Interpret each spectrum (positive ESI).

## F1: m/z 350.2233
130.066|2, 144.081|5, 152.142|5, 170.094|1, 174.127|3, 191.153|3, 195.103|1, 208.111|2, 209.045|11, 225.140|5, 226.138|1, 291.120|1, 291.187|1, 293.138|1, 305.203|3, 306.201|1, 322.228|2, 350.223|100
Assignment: Tentative composition C22H28N3O+. This scan alone may not settle the call. Estimated probability 0.67. Retention time: 3.1 min.
Fragment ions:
130.066 C9H8N+
144.081 C10H10N+
152.142 C10H18N+
174.127 C12H16N+
191.153 C12H19N2+
208.111 C15H14N+
225.140 C15H17N2+
291.187 C20H23N2+
305.203 C21H25N2+
322.228 C21H28N3+
350.223 C22H28N3O+ precursor
Chance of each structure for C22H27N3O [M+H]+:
0.21 CC1CCN2CC34Cc5c([nH]c6ccccc56)C(C)(C)C3CC12C(=O)N4
0.05 Mangrovamide G, CC1CN2CC34Cc5c([nH]c6ccccc56)C(C)(C)C3CC2(C1)C(=O)N4
0.74 something else

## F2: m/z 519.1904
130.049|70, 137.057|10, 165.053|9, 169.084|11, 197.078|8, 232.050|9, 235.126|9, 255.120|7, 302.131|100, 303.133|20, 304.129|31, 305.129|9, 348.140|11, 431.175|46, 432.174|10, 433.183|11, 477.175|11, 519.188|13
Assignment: Small ions: 130.049 C5H8NO3+. Retention time: 4.0 min.

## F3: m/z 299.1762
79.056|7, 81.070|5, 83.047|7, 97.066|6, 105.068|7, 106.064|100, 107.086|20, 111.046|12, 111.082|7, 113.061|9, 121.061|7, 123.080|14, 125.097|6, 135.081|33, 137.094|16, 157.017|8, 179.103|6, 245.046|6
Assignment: Tentative composition C18H23N2O2+. Estimated probability 0.73. Retention time: 4.6 min.
Fragment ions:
81.070 C6H9+
105.068 C8H9+
106.064 C7H8N+
107.086 C8H11+
113.061 C6H9O2+
125.097 C8H13O+
135.081 C9H11O+
137.094 C9H13O+

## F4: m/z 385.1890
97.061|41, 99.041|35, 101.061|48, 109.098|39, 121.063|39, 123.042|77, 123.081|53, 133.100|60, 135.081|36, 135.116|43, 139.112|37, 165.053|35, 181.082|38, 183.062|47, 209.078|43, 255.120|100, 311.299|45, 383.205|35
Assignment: Tentative composition C20H25N4O4+. This scan alone may not settle the call. Estimated probability 0.82. Retention time: 5.5 min.
Fragment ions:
133.100 C10H13+
135.081 C9H11O+
135.116 C10H15+
139.112 C9H15O+
165.053 C9H9O3+

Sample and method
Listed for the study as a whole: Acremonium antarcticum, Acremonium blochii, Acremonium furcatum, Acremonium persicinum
Acquired on: impact HD
Preparation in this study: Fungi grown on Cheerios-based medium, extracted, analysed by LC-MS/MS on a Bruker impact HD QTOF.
Method: LC-MS/MS, Bruker impact HD
Medium: Cheerios-based medium
Dataset: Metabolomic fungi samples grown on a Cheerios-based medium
